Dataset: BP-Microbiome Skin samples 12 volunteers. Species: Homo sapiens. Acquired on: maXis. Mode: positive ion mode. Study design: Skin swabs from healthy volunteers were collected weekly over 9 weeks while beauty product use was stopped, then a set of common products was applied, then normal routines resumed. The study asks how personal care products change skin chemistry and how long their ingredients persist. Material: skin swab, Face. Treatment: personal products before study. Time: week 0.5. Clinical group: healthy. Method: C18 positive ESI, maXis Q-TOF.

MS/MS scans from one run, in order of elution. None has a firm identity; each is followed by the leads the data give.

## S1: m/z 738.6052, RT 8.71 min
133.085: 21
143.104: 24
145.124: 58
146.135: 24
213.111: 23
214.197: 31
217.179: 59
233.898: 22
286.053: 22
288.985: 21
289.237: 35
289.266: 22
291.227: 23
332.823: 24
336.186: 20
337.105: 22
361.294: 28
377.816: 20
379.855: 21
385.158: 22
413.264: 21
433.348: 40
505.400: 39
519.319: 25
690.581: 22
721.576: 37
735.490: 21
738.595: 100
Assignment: Tentative composition C47H80NO5+.

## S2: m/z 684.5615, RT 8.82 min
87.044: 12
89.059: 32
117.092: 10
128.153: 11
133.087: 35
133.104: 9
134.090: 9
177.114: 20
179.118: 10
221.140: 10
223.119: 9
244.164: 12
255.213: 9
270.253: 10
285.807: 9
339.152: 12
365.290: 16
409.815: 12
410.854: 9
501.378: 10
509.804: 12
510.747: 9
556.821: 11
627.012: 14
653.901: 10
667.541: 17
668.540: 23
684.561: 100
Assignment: Tentative composition C36H78NO10+.

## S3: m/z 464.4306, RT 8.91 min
84.085: 5
85.100: 7 [C6H13+]
89.058: 8
100.123: 7
127.147: 10 [C9H19+]
133.001: 9
133.085: 15
136.072: 6
155.179: 7 [C11H23+]
159.097: 6
167.170: 6
170.196: 5
170.957: 7
177.118: 8
195.126: 24
197.139: 6
255.264: 8
265.260: 8
277.007: 6
313.308: 6
421.345: 7
441.201: 6
447.222: 8
447.405: 100 [C26H55O5+ loss of NH3]
447.504: 10
448.411: 25
448.509: 8
449.415: 9
Assignment: Tentative composition C26H58NO5+.
Structure candidates for C26H54O5 [M+NH4]+, most likely first: 2-[2-[2-(2-octadecoxyethoxy)ethoxy]ethoxy]ethanol, CCCCCCCCCCCCCCCCCCOCCOCCOCCOCCO (38%) | something else (62%)

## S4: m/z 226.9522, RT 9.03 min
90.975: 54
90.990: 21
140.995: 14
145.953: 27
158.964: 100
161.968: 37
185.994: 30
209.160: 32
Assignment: Likely inorganic or metal-containing ion.

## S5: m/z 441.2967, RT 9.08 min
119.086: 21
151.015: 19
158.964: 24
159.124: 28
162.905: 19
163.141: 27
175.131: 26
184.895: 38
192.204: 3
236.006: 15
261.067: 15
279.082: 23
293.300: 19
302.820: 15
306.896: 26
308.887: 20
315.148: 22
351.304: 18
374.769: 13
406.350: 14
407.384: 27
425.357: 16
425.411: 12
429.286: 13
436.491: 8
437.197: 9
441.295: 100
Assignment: Tentative composition C26H42NaO4+. Another ion of the same compound would help confirm this. Some main peaks are unassigned, so the spectrum may be mixed.

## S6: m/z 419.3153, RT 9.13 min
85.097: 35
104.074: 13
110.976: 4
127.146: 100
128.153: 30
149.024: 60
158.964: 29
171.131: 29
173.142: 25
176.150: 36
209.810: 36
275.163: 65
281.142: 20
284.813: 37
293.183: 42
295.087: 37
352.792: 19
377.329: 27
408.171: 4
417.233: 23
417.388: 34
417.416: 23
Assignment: C26H43O4+; most likely C26H42O4 as [M+H]+. No structure assigned. Some main peaks are unassigned, so the spectrum may be mixed.

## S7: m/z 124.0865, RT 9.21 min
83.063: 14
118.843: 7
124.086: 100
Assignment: Composition C6H10N3+; not identified further. This scan alone may not settle the call.

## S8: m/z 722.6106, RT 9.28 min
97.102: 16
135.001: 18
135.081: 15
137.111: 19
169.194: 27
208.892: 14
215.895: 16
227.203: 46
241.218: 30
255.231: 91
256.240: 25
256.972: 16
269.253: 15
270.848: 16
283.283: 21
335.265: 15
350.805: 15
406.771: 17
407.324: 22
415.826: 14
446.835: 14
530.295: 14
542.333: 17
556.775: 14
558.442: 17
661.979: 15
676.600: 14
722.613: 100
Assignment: Mass differences fit CH2O2 to 676.600. Low-mass fragments fit 169.194 C12H25+, 135.081 C9H11O+, 97.102 C7H13+. Formula: undetermined. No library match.

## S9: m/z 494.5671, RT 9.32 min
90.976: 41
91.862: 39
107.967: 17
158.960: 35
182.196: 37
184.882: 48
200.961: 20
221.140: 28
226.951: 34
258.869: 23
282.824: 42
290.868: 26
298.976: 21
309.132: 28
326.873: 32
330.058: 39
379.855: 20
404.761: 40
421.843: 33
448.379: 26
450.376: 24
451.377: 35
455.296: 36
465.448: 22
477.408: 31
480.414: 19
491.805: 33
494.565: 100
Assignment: Tentative composition C34H72N+. This scan alone may not settle the call. Some main peaks are unassigned, so the spectrum may be mixed.

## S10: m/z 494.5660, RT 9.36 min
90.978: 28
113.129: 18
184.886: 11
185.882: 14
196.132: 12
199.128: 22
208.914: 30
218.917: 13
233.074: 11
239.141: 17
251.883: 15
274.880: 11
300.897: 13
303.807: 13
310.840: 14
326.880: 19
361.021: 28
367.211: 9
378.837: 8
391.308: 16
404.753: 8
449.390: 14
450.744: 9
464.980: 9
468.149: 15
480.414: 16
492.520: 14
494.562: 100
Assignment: Tentative composition C34H72N+. This scan alone may not settle the call. Some main peaks are unassigned, so the spectrum may be mixed.

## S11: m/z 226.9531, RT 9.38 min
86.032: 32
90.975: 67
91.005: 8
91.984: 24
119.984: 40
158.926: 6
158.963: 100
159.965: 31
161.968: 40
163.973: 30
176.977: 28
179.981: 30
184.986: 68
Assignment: Likely salt cluster ion: C3H3O6Na4+. This scan alone may not settle the call.

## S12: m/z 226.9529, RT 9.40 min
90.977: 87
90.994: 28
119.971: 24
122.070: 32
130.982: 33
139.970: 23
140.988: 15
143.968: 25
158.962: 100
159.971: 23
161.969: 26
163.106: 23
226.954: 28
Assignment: Likely salt cluster ion: C3H3O6Na4+. This scan alone may not settle the call.

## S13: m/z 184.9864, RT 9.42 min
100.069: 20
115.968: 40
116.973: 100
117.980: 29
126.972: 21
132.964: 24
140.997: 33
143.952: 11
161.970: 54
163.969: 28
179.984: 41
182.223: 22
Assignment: Likely inorganic or metal-containing ion. This scan alone may not settle the call.

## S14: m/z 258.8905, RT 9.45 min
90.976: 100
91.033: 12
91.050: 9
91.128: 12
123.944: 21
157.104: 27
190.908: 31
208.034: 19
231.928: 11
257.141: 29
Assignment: Likely inorganic or metal-containing ion. This scan alone may not settle the call.

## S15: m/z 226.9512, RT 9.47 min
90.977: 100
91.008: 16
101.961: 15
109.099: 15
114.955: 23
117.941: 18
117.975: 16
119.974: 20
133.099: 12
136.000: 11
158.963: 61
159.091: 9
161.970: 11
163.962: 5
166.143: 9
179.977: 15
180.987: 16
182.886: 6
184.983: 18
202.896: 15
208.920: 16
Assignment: Likely salt cluster ion: C3H3O6Na4+. This scan alone may not settle the call.

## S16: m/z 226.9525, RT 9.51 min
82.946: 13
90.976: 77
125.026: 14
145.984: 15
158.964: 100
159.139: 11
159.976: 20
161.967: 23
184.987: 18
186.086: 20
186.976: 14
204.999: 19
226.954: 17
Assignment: Likely inorganic or metal-containing ion.

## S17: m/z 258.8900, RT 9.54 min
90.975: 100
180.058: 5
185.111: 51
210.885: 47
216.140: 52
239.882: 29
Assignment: Likely inorganic or metal-containing ion. This scan alone may not settle the call.

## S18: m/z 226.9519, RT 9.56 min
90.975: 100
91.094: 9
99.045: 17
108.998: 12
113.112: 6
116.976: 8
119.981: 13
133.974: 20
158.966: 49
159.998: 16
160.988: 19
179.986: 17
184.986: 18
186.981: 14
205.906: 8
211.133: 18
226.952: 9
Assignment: Likely salt cluster ion: C3HO4F3Na3+. This scan alone may not settle the call.

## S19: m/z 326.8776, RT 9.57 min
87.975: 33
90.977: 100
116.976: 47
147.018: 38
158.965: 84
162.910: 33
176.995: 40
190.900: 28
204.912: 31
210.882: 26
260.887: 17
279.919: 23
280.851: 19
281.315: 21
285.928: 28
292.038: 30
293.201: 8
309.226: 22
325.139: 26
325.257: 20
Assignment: Likely inorganic or metal-containing ion. This scan alone may not settle the call.
